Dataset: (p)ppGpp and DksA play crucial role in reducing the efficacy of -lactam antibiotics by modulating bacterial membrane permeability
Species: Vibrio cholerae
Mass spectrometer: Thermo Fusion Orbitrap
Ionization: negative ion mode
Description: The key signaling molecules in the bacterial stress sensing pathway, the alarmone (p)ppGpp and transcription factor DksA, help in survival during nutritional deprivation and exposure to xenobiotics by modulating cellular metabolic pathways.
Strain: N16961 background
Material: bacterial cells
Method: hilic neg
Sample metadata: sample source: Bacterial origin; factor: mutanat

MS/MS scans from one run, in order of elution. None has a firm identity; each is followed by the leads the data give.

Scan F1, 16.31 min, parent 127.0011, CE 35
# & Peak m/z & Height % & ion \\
1 & 59.014 & 100 & C2H3O2- (loss of CHNaO2) \\
2 & 62.937 & 20 &  \\
3 & 68.050 & 19 &  \\
4 & 85.015 & 22 &  \\
Result: Ion C3H4NaO4-, likely [M+Na-2H]- of C3H6O4; structure open. Another ion of the same compound would help confirm this.

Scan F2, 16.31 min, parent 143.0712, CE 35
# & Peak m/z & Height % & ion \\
1 & 59.014 & 100 & C2H3O2- (loss of C5H8O) \\
2 & 69.018 & 3 &  \\
3 & 80.916 & 3 &  \\
Result: Ion C7H11O3-, likely [M-H]- of C7H12O3; structure open. The spectrum may be mixed.

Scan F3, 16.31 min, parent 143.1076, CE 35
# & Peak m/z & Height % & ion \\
1 & 59.014 & 100 & C2H3O2- (loss of C6H12) \\
2 & 80.916 & 6 &  \\
3 & 82.117 & 4 &  \\
4 & 94.870 & 3 &  \\
5 & 143.107 & 23 & C8H15O2- precursor \\
Result: Ion C8H15O2-, likely [M-H]- of C8H16O2; structure open.
Chance of each structure for C8H16O2 [M-H]-: Hexyl acetate, CCCCCCOC(C)=O 0.25; other 0.75

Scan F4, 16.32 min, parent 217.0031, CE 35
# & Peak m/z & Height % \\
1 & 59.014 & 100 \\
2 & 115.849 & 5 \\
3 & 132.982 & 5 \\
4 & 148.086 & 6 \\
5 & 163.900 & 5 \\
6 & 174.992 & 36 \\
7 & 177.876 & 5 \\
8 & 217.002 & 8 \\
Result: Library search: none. Formula: undetermined. Precursor loses C2H2O to 174.992.

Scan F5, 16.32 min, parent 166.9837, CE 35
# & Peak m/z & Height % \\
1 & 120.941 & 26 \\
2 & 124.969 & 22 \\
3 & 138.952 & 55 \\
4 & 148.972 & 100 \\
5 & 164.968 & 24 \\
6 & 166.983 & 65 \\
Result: Reads as inorganic or metal-containing ion.

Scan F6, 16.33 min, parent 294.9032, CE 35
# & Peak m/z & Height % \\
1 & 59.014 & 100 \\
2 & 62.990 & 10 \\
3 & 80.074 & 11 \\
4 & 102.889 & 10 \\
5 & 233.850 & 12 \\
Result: Reads as salt cluster ion (C4H6O8ClK2-). This scan alone may not settle the call.

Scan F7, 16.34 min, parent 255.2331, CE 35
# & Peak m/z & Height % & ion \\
1 & 59.014 & 100 & C2H3O2- (loss of C14H28) \\
2 & 69.884 & 3 &  \\
3 & 87.977 & 3 &  \\
4 & 156.990 & 5 &  \\
5 & 168.856 & 3 &  \\
6 & 255.233 & 67 & C16H31O2- precursor \\
Result: Ion C16H31O2-, likely [M-H]- of C16H32O2; structure open. This scan alone may not settle the call.
Chance of each structure for C16H32O2 [M-H]-: Tetradecyl acetate, CCCCCCCCCCCCCCOC(C)=O 0.11; other 0.89

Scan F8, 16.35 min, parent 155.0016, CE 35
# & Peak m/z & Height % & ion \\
1 & 59.014 & 100 & C2H3O2- (loss of CH4O3S) \\
Result: Best ion formula, uncertain: C3H7O5S-. This spectrum alone may not be enough to confirm it.
Chance of each structure for C3H8O5S [M-H]-: LLQ, O=S(=O)(O)CC(O)CO 0.39; other 0.61

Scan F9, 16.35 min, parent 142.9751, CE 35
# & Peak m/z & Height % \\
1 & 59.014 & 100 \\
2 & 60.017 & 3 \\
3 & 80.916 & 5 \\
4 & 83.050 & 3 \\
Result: Best ion formula, uncertain: C2H4ClO5-. Another ion of the same compound would help confirm this. The spectrum may be mixed.

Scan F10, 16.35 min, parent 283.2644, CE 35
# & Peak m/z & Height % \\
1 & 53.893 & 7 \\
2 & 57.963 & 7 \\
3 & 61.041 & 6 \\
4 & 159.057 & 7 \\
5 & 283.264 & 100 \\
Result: Best ion formula, uncertain: C18H35O2-.

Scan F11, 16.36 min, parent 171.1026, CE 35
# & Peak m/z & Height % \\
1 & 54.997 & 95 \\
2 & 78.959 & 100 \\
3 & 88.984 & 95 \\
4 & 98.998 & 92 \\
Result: Best ion formula, uncertain: C9H15O3-. Some main peaks are unassigned, so the spectrum may be mixed.

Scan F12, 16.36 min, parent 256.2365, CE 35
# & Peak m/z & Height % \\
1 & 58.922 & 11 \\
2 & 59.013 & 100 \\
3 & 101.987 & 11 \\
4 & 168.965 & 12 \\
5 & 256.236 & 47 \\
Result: The ion is C16H31O2-. What was isolated is the M+1 isotope of that ion.

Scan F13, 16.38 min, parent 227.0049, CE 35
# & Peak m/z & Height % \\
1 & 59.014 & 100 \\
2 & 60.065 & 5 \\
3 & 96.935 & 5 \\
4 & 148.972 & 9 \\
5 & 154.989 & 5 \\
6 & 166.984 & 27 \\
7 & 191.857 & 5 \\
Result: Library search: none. Tentative formulas, best first: C6H11O5S2- (56% of fragment height). Precursor loses C2H4O2 to 166.984.

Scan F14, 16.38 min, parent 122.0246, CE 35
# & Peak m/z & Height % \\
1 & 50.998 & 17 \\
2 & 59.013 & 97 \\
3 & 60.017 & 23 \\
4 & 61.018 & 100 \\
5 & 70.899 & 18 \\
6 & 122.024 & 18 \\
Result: The ion is C6H4NO2-. This scan alone may not settle the call.

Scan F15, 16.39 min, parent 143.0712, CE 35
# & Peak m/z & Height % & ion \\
1 & 59.014 & 100 & C2H3O2- (loss of C5H8O) \\
2 & 65.948 & 3 &  \\
3 & 74.960 & 3 &  \\
4 & 80.916 & 6 &  \\
5 & 103.027 & 4 &  \\
6 & 116.942 & 3 &  \\
Result: Ion C7H11O3-, likely [M-H]- of C7H12O3; structure open. The spectrum may be mixed.

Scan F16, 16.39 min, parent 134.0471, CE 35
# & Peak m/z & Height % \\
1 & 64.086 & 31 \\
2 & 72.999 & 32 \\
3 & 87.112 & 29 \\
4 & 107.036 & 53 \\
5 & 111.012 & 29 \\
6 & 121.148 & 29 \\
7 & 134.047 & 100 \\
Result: Best ion formula, uncertain: C5H4N5-.

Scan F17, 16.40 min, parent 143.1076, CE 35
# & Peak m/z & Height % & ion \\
1 & 59.013 & 100 & C2H3O2- (loss of C6H12) \\
2 & 68.060 & 3 &  \\
3 & 111.932 & 3 &  \\
4 & 118.152 & 3 &  \\
5 & 143.107 & 21 & C8H15O2- precursor \\
Result: Ion C8H15O2-, likely [M-H]- of C8H16O2; structure open.
Chance of each structure for C8H16O2 [M-H]-: Hexyl acetate, CCCCCCOC(C)=O 0.25; other 0.75

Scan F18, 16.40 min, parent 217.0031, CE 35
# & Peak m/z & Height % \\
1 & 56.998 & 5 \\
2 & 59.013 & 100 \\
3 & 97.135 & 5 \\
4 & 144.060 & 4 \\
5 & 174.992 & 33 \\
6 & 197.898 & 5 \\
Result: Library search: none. Tentative formulas, best first: C4H11O6P2- (73% of fragment height). Precursor loses C2H2O to 174.992.

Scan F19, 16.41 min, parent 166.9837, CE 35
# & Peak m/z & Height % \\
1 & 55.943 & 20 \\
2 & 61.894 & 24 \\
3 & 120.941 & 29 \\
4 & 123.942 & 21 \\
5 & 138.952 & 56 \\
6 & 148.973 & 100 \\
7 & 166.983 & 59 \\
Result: Reads as inorganic or metal-containing ion. This scan alone may not settle the call.

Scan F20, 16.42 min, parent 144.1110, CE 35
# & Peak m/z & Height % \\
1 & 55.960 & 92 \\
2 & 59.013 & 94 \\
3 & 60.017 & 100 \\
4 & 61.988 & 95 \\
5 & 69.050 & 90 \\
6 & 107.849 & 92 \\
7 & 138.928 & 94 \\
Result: Best ion formula, uncertain: C8H15O2-. What was isolated is the M+1 isotope of that ion.

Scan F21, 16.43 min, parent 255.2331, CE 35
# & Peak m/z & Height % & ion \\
1 & 59.013 & 100 & C2H3O2- (loss of C14H28) \\
2 & 132.965 & 3 &  \\
3 & 156.990 & 5 &  \\
4 & 214.150 & 3 &  \\
5 & 215.847 & 3 &  \\
6 & 221.027 & 3 &  \\
7 & 255.233 & 67 & C16H31O2- precursor \\
Result: Ion C16H31O2-, likely [M-H]- of C16H32O2; structure open.
Chance of each structure for C16H32O2 [M-H]-: Tetradecyl acetate, CCCCCCCCCCCCCCOC(C)=O 0.14; other 0.86

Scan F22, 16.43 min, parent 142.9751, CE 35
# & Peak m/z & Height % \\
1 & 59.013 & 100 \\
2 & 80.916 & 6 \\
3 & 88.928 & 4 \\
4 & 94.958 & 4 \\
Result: Best ion formula, uncertain: C2H4ClO5-. Another ion of the same compound would help confirm this. The spectrum may be mixed.

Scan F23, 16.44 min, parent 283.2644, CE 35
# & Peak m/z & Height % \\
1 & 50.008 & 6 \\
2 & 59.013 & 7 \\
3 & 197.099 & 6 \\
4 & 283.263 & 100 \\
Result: Ion C18H35O2-, likely [M-H]- of C18H36O2; structure open.

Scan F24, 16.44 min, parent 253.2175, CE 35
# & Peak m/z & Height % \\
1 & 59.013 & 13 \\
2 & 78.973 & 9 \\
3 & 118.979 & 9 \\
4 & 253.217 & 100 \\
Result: The ion is C16H29O2-. This scan alone may not settle the call.

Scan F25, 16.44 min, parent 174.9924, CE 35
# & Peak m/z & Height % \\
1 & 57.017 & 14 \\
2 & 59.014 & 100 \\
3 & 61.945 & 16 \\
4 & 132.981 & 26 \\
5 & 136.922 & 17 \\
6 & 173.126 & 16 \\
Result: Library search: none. Formula: undetermined. Precursor loses C2H2O to 132.981.

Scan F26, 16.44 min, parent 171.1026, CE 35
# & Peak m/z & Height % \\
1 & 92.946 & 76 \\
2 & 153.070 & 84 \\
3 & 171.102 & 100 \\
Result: Best ion formula, uncertain: C9H15O3-. This scan alone may not settle the call.

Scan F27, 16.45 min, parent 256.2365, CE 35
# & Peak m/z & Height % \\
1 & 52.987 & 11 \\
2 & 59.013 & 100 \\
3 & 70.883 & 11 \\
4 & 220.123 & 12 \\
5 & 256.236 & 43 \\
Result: Ion C16H31O2-, likely [M-H]- of C16H32O2; structure open. What was isolated is the M+1 isotope of that ion.

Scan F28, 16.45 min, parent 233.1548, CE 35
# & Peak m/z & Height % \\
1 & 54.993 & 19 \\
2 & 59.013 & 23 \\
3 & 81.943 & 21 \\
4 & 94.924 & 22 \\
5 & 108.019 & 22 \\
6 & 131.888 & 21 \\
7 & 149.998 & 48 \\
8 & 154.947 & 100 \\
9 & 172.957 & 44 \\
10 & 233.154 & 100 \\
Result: Best ion formula, uncertain: C15H21O2-. This scan alone may not settle the call. Some main peaks are unassigned, so the spectrum may be mixed.

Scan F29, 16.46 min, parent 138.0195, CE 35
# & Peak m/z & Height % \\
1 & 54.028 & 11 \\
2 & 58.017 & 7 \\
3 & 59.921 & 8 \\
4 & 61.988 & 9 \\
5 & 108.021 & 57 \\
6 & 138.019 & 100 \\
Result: The ion is C6H4NO3-.
